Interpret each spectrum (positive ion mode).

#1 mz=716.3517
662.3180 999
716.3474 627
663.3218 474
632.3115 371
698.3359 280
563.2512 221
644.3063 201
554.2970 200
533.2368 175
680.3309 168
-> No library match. Formula candidates: C34H54NO15+ (score 0.12, explains 88%). Neutral losses: H2O to 698.3359, 2 H2O to 680.3309, 3 H2O to 662.3180, C6H10O5 to 554.2970. Eluted at 3.4 min.

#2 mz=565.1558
379.0813 999
409.0919 582
325.0701 475 C18H13O6+
427.1021 439 C22H19O9+
391.0815 417
337.0702 407 C19H13O6+
397.0925 396 C21H17O8+
529.1341 330 C26H25O12+
511.1234 330 C26H23O11+
349.0713 309
-> Composition C26H29O14+; not identified further. Likely class: Flavonoids. Eluted at 3.5 min.

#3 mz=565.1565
563.2089 999
379.0791 379
397.0944 243
349.0695 195
337.0686 181 C19H13O6+
325.0700 177 C18H13O6+
511.1240 171 C26H23O11+
451.1062 166
427.1048 144
421.0885 139 C23H17O8+
-> Composition C26H29O14+; not identified further. Likely class: Flavonoids. Eluted at 3.6 min.

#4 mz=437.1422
437.1414 999 C19H26NaO10+ (precursor)
375.1434 197 C18H24NaO7+
327.0708 84
293.0963 69
127.0369 62 C4H8NaO3+
376.1446 53
275.0874 51 C13H16NaO5+
85.0267 50
377.1254 47 C19H21O8+
185.0407 43
-> [M+Na]+ of C19H26O10; a weak lead is CC(O)(CC(=O)O)CC(=O)OCC1OC(OCc2ccccc2)C(O)C(O)C1O or something close to it. Eluted at 3.8 min.
Possible structures for C19H26O10 [M+Na]+ (probability): CC(O)(CC(=O)O)CC(=O)OCC1OC(OCc2ccccc2)C(O)C(O)C1O (0.64); something else (0.36)

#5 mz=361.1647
137.0589 999 C8H9O2+
161.0589 882 C10H9O2+
189.0918 450 C12H13O2+
151.0756 335 C9H11O2+
163.0742 287 C10H11O2+
285.1126 193 C17H17O4+
161.0970 185 C11H13O+
147.0448 173 C9H7O2+
227.1058 173 C15H15O2+
135.0809 170 C9H11O+
-> C20H25O6+; most likely C20H24O6 as [M+H]+. No structure assigned. Eluted at 3.9 min.
Possible structures (probability): Dihydrodehydrodiconiferyl alcohol, COc1cc(C2Oc3c(OC)cc(CCCO)cc3C2CO)ccc1O as [M+H]+ (0.22); COc1cc(C2Oc3c(OC)cc(C(O)C(C)O)cc3C2C)ccc1O as [M+H]+ (0.05); 4,7,9,9'-Tetrahydroxy-3,3'-dimethoxy-8-O-4'-neolignan, COc1cc(C(O)C(CO)Oc2ccc(CCCO)cc2OC)ccc1O as [M+H-H2O]+ (0.03); something else (0.70)

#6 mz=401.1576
401.1574 999 C20H26NaO7+ (precursor)
204.0760 190
205.0783 69
137.0624 67
283.0885 47
194.1170 46
127.0405 43 C6H7O3+
123.0808 40 C8H11O+
189.0539 40
267.0892 38 C13H15O6+
-> C20H26NaO7+; most likely C20H26O7 as [M+Na]+. No structure assigned. A better scan would help confirm this. Eluted at 3.9 min.
Possible structures for C20H26O7 [M+Na]+ (probability): 4,7,9,9'-Tetrahydroxy-3,3'-dimethoxy-8-O-4'-neolignan, COc1cc(C(O)C(CO)Oc2ccc(CCCO)cc2OC)ccc1O (0.39); something else (0.61)

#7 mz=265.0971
265.0970 999
206.0835 985
247.0866 447 C16H11N2O+
207.0879 302
219.0918 265 C15H11N2+
185.0704 189 C11H9N2O+
220.0947 82
167.0590 81 C11H7N2+
248.0925 74
205.0757 58 C14H9N2+
-> Likely Perlolyrine, OCc1ccc(-c2nccc3c2[nH]c2ccccc23)o1 (C16H12N2O2, [M+H]+). Eluted at 4.0 min.
Possible structures for C16H12N2O2 [M+H]+ (probability): Perlolyrine, OCc1ccc(-c2nccc3c2[nH]c2ccccc23)o1 (0.73); something else (0.27)

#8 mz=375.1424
179.0695 999 C10H11O3+
147.0436 908 C9H7O2+
161.0600 556 C10H9O2+
119.0480 178 C8H7O+
133.0624 133
180.0760 106
146.0372 105
137.0949 95 C9H13O+
137.0563 92
162.0645 82
-> C20H23O7+; most likely C20H22O7 as [M+H]+. No structure assigned. Eluted at 4.1 min.
Possible structures for C20H22O7 [M+H]+ (probability): Erythro-Guaiacylglycerol-beta-coniferyl aldehyde ether, COc1cc(C(O)C(CO)Oc2ccc(C=CC=O)cc2OC)ccc1O (0.21); COc1cc(C(O)C(O)COc2ccc(C=CC=O)cc2OC)ccc1O (0.12); something else (0.67)

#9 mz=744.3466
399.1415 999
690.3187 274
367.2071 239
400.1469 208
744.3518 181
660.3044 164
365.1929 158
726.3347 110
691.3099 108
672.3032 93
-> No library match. Formula candidates: C35H54NO16+ (score 0.51, explains 97%). Under C35H54NO16+: fragments: 726.3347 C35H52NO15+, 691.3099 C32H51O16+, 690.3187 C35H48NO13+, 672.3032 C35H46NO12+, 660.3044 C34H46NO12+, 367.2071 C27H27O+. Neutral losses: H2O to 726.3347, 3 H2O to 690.3187. Eluted at 4.2 min.

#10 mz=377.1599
163.0760 999 C10H11O2+
151.0387 784 C8H7O3+
178.0612 367
107.0485 367 C7H7O+
137.0619 202
135.0809 180 C9H11O+
181.0849 140 C10H13O3+
152.0422 136
149.0598 119 C9H9O2+
164.0812 114
-> C20H25O7+; most likely C20H24O7 as [M+H]+. No structure assigned. Eluted at 4.3 min.
Possible structures for C20H24O7 [M+H]+ (probability): COc1cc(C(=O)C(CO)Oc2ccc(CCCO)cc2OC)ccc1O (in silico) (0.14); something else (0.86)

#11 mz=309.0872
263.0814 999 C16H11N2O2+
206.0836 193
264.0846 173
281.0920 110 C16H13N2O3+
207.0911 91 C14H11N2+
235.0848 85 C15H11N2O+
205.0758 61 C14H9N2+
309.0876 58 C17H13N2O4+ (precursor)
234.0782 42
-> Likely Flazin, O=C(O)c1cc2c([nH]c3ccccc32)c(-c2ccc(CO)o2)n1 (C17H12N2O4, [M+H]+). Likely class: Harmala alkaloids. Eluted at 4.6 min.
Possible structures for C17H12N2O4 [M+H]+ (probability): Flazin, O=C(O)c1cc2c([nH]c3ccccc32)c(-c2ccc(CO)o2)n1 (0.81); something else (0.19)

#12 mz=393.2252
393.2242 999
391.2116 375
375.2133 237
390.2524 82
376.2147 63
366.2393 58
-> Tentative composition C20H34NaO6+. Eluted at 4.8 min.

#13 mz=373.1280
299.0550 999 C16H11O6+
165.0197 250 C8H5O4+
300.0564 120
183.0278 75 C8H7O5+
315.0486 54 C16H11O7+
-> Tentative composition C20H21O7+. Eluted at 4.9 min.
Possible structures for C20H20O7 [M+H]+ (probability): Noricaritin, CC(C)(O)CCc1c(O)cc(O)c2c(=O)c(O)c(-c3ccc(O)cc3)oc12 (0.10); CC(C)(O)CCc1c(O)cc(O)c2c(=O)c(-c3ccc(O)cc3O)coc12 (0.04); something else (0.86)

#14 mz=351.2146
351.2130 999 C20H31O5+ (precursor)
349.1993 114
333.2072 85 C20H29O4+
95.0868 56 C7H11+
133.1030 48 C10H13+
93.0734 47
111.0798 43 C7H11O+
-> Tentative composition C20H31O5+. A better scan would help confirm this. Eluted at 5.0 min.

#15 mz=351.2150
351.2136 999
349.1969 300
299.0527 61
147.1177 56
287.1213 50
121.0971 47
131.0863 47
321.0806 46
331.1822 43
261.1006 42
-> Tentative composition C20H31O5+. A better scan would help confirm this. Eluted at 5.0 min.

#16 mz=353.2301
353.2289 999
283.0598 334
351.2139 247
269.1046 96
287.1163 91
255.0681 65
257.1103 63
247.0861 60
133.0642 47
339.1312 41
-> Tentative composition C18H34NaO5+. A better scan would help confirm this. Eluted at 5.2 min.

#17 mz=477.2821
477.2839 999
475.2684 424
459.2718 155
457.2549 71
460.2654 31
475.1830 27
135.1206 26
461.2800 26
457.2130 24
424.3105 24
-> Tentative composition C25H42NaO7+. Eluted at 5.4 min.

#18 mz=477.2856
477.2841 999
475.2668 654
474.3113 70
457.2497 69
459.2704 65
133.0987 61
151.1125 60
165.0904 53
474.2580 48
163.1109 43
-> Tentative composition C25H42NaO7+. A better scan would help confirm this. Eluted at 5.5 min.

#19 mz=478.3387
206.1022 999 C8H16NO5+
460.3269 763 C24H46NO7+
316.2850 739 C18H38NO3+
442.3158 603 C24H44NO6+
478.3397 478 C24H48NO8+ (precursor)
322.2748 459
340.2852 447 C20H38NO3+
204.0864 416 C8H14NO5+
298.2732 362 C18H36NO2+
424.3071 347 C24H42NO5+
-> C24H48NO8+; most likely C24H47NO8 as [M+H]+. No structure assigned. A better scan would help confirm this. Eluted at 5.8 min.

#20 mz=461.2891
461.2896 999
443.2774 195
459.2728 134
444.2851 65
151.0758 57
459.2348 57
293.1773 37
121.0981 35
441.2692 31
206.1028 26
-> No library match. Formula candidates: C28H37N4O2+ (score 0.19, explains 84%). Neutral losses: H2O to 443.2774. Eluted at 5.9 min.

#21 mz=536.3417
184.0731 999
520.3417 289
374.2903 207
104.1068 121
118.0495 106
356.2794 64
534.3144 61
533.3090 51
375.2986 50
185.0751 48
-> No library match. No confident formula. Neutral losses: C6H10O5 to 374.2903. Fragments with one fitting formula: 118.0495 C4H8NO3+, 104.1068 C5H14NO+. Eluted at 6.0 min.

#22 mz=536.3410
184.0731 999 C5H15NO4P+
520.3417 144
104.1072 114 C5H14NO+
536.3362 82 C26H51NO8P+ (precursor)
144.0647 69 C6H10NO3+
500.3196 66
142.0492 60 C6H8NO3+
185.0769 59
398.2944 49
124.9999 44 C2H6O4P+
-> Probably PC 18:1, C26H50NO8P, as [M+H]+. A better scan would help confirm this. Eluted at 6.1 min.

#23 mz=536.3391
184.0733 999 C5H15NO4P+
520.3397 226
104.1073 131 C5H14NO+
536.3361 77 C26H51NO8P+ (precursor)
185.0755 65
521.3435 60
398.2903 54 C22H40NO5+
533.3099 45
-> Probably PC 18:1, C26H50NO8P, as [M+H]+. A better scan would help confirm this. Eluted at 6.1 min.

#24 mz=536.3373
184.0737 999 C5H15NO4P+
536.3368 370 C26H51NO8P+ (precursor)
104.1069 234 C5H14NO+
376.3102 79
185.0780 57
-> Tentatively the lipid LPC 18:2;O (C26H50NO8P, [M+H]+). Eluted at 6.2 min.

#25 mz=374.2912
118.0502 999 C4H8NO3+
338.2711 282 C20H36NO3+
374.2921 241 C20H40NO5+ (precursor)
280.2628 202 C18H34NO+
310.2734 184 C19H36NO2+
356.2746 122
72.0454 114 C3H6NO+
114.0545 107 C5H8NO2+
130.0864 90 C6H12NO2+
102.0553 79 C4H8NO2+
-> C20H40NO5+; most likely C20H39NO5 as [M+H]+. No structure assigned. Eluted at 6.3 min.

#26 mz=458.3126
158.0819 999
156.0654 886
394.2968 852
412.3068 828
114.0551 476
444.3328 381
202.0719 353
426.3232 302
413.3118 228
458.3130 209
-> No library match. Formula candidates: C24H44NO7+ (score 0.78, explains 94%). Top candidate: [M+H]+ of C24H43NO7. Under C24H44NO7+: fragments: 412.3068 C23H42NO5+, 394.2968 C23H40NO4+, 202.0719 C8H12NO5+, 158.0819 C7H12NO3+, 156.0654 C7H10NO3+, 114.0551 C5H8NO2+. Neutral losses: CH2O2 to 412.3068, CH2O2 + H2O to 394.2968. Eluted at 6.3 min.

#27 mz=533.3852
293.1741 999 C17H25O4+
187.1481 425 C14H19+
515.3771 250 C32H51O5+
531.3384 244
121.1026 200 C9H13+
294.1798 200
437.3403 200 C30H45O2+
205.1585 188 C14H21O+
145.1011 185 C11H13+
135.1177 181 C10H15+
-> C32H53O6+; most likely C32H52O6 as [M+H]+. No structure assigned. Eluted at 6.4 min.

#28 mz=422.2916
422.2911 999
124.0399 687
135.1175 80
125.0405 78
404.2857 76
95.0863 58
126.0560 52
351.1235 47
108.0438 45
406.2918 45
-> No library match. Formula candidates: C24H40NO5+ (score 0.64, explains 82%); C21H44NO5S+ (score 0.21, explains 89%). Under C24H40NO5+: fragments: 135.1175 C10H15+, 126.0560 C6H8NO2+, 124.0399 C6H6NO2+, 108.0438 C6H6NO+, 95.0863 C7H11+. Eluted at 6.5 min.

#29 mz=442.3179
424.3073 999 C24H42NO5+
168.0656 417 C8H10NO3+
406.2988 299 C24H40NO4+
425.3109 244
170.0810 225 C8H12NO3+
407.3010 142
378.3036 131 C23H40NO3+
144.0651 112 C6H10NO3+
360.2914 95 C23H38NO2+
186.0772 89 C8H12NO4+
-> Tentative composition C24H44NO6+. Eluted at 6.5 min.

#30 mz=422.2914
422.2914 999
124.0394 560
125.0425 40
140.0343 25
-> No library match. Formula candidates: C21H44NO5S+ (score 0.19, explains 100%). Eluted at 6.5 min.

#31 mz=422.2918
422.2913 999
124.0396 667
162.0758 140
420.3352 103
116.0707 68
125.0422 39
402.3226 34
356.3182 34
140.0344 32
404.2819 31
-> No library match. Formula candidates: C24H40NO5+ (score 0.79, explains 69%). Under C24H40NO5+: peaks explained: 404.2819 C24H38NO4+, 162.0758 C6H12NO4+, 140.0344 C6H6NO3+, 124.0396 C6H6NO2+, 116.0707 C5H10NO2+. Eluted at 6.5 min.

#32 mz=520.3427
184.0737 999 C5H15NO4P+
441.3377 361
442.3414 105
201.1270 86 C14H17O+
459.3484 74
185.0758 68
423.3248 56 C22H48O5P+
517.3502 46
-> Tentatively the lipid LPC 18:2 (C26H50NO7P, [M+H]+). Eluted at 6.8 min.

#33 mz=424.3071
424.3077 999 C24H42NO5+ (precursor)
124.0390 699 C6H6NO2+
408.3125 545
409.3146 81
362.3059 79 C23H40NO2+
333.1751 62
351.1864 61
422.2962 55
142.0488 54 C6H8NO3+
144.0638 41 C6H10NO3+
-> Tentative composition C24H42NO5+. Eluted at 6.8 min.

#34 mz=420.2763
124.0393 999 C6H6NO2+
420.2764 849 C24H38NO5+ (precursor)
140.0337 294 C6H6NO3+
112.0376 80 C5H6NO2+
122.0238 74 C6H4NO2+
418.3119 46
-> Composition C24H38NO5+; not identified further. A better scan would help confirm this. Eluted at 6.9 min.

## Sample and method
Source given for the study: food metagenome
Mass spectrometer: maXis
Study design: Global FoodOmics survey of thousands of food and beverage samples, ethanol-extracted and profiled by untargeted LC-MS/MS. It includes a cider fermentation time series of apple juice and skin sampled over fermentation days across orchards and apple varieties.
Run details: material: food; method: C18 reverse phase, positive ESI, maXis Impact HD
Study: GFOP - Food - Plate1-26;28
Keywords: Food, Global FoodOmics, GFOP, Beverage
